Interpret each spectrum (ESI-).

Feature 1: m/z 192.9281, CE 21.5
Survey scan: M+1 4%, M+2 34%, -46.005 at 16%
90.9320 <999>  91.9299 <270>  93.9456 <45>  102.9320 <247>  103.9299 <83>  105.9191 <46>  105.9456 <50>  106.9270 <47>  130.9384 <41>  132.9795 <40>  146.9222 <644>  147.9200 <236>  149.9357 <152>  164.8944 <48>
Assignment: Likely inorganic or metal-containing ion. Elutes at 9.3 min.

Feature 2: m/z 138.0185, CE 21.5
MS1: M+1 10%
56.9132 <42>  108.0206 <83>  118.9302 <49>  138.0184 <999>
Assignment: Likely inorganic or metal-containing ion. This scan alone may not settle the call. Elutes at 9.3 min.

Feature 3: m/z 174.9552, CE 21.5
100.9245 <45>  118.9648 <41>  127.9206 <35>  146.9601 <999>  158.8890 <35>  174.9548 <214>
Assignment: Likely inorganic or metal-containing ion. This scan alone may not settle the call. Elutes at 9.3 min.

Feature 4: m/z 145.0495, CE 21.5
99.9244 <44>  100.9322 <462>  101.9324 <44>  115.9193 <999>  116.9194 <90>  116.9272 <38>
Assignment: Likely inorganic or metal-containing ion. The spectrum may be mixed. Elutes at 9.3 min.

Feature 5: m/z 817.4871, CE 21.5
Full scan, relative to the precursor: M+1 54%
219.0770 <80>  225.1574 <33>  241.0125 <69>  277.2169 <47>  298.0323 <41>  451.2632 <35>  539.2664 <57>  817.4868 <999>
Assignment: Ion formula probably C42H74O13P-. Elutes at 9.3 min.

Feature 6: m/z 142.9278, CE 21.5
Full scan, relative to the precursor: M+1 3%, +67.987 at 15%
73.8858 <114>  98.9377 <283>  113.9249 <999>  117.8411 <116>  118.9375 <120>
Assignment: Likely inorganic or metal-containing ion. Elutes at 9.3 min.

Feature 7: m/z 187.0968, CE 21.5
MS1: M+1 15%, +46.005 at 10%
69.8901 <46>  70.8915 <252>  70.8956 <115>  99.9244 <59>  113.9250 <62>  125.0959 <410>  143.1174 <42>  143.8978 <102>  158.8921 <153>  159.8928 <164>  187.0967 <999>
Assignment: Likely inorganic or metal-containing ion. This scan alone may not settle the call. Elutes at 9.3 min.

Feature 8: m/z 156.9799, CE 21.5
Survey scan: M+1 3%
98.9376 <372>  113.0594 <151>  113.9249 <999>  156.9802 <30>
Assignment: Likely inorganic or metal-containing ion. Elutes at 9.4 min.

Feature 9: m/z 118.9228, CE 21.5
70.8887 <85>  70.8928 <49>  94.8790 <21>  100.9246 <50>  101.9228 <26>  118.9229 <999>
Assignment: Likely inorganic or metal-containing ion. This scan alone may not settle the call. Elutes at 9.4 min.

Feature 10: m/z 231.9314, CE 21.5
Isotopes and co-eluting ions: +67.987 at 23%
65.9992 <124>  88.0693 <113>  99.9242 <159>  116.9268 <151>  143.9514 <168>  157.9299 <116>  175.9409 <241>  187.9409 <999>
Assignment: Likely inorganic or metal-containing ion. Elutes at 9.4 min.

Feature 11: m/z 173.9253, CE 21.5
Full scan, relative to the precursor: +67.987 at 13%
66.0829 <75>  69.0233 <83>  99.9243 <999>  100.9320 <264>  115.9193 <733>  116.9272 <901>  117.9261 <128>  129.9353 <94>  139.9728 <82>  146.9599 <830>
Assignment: Likely inorganic or metal-containing ion. Elutes at 9.4 min.

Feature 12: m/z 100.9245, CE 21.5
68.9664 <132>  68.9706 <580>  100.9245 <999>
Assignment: Likely inorganic or metal-containing ion. This scan alone may not settle the call. The spectrum may be mixed. Elutes at 9.4 min.

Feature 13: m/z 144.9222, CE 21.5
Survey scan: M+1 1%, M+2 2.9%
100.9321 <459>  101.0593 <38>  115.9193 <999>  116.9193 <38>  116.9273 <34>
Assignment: Likely inorganic or metal-containing ion. Elutes at 9.4 min.

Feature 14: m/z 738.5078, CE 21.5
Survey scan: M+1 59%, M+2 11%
82.0584 <41>  152.9946 <44>  279.2330 <999>[C18H31O2-]  458.2700 <38>  738.5085 <882>[C41H73NO8P- precursor]
Assignment: C41H73NO8P-; most likely C41H74NO8P as [M-H]-. No structure assigned. This scan alone may not settle the call. Elutes at 9.4 min.

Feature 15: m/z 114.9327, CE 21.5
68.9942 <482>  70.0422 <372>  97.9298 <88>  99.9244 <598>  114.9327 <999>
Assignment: Likely inorganic or metal-containing ion. This scan alone may not settle the call. The spectrum may be mixed. Elutes at 9.4 min.

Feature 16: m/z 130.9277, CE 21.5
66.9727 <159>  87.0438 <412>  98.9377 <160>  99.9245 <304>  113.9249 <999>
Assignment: Likely inorganic or metal-containing ion. The spectrum may be mixed. Elutes at 9.4 min.

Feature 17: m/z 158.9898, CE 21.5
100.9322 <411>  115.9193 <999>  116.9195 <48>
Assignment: Likely inorganic or metal-containing ion. The spectrum may be mixed. Elutes at 9.4 min.

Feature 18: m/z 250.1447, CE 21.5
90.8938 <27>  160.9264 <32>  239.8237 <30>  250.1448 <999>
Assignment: Likely inorganic or metal-containing ion. This scan alone may not settle the call. Elutes at 9.4 min.

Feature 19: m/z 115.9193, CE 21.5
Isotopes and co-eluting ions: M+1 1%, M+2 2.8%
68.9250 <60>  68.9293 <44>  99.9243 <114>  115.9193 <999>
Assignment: Likely inorganic or metal-containing ion. This scan alone may not settle the call. Elutes at 9.4 min.

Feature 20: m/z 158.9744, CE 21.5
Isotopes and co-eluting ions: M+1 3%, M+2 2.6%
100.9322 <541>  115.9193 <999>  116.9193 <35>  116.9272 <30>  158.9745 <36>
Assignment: Likely inorganic or metal-containing ion. Elutes at 9.4 min.

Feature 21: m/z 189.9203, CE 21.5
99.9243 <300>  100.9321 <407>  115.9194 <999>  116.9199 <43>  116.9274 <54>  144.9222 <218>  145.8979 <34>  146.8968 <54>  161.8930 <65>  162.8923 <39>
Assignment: Likely inorganic or metal-containing ion. Elutes at 9.4 min.

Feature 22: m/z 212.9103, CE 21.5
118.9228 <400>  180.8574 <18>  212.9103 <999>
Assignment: Likely inorganic or metal-containing ion. Elutes at 9.4 min.

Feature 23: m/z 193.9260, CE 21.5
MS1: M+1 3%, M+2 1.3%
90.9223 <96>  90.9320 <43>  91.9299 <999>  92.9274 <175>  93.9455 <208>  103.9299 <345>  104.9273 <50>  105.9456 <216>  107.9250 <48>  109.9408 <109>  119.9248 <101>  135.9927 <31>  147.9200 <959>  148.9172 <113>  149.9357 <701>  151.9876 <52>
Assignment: Likely inorganic or metal-containing ion. Elutes at 9.4 min.

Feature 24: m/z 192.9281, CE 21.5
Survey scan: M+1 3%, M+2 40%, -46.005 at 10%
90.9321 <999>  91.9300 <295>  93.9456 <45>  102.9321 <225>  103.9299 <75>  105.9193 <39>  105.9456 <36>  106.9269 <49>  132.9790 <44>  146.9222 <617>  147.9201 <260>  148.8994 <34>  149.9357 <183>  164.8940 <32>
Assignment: Likely inorganic or metal-containing ion. Elutes at 9.5 min.

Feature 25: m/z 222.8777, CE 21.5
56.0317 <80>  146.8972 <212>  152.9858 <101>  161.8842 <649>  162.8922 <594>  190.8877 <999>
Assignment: Likely inorganic or metal-containing ion. Elutes at 9.5 min.

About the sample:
Sample origin: Solanum lycopersicum
Acquired on: Thermo Q Exactive Plus Orbitrap
Study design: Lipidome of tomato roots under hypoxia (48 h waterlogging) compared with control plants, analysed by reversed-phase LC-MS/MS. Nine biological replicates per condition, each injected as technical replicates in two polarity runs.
Treatment: hypoxia (48 h waterlogging)
Extract: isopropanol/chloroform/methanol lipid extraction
Method: C30 reversed phase, negative mode
Material: roots
Strain: Moneymaker
Study: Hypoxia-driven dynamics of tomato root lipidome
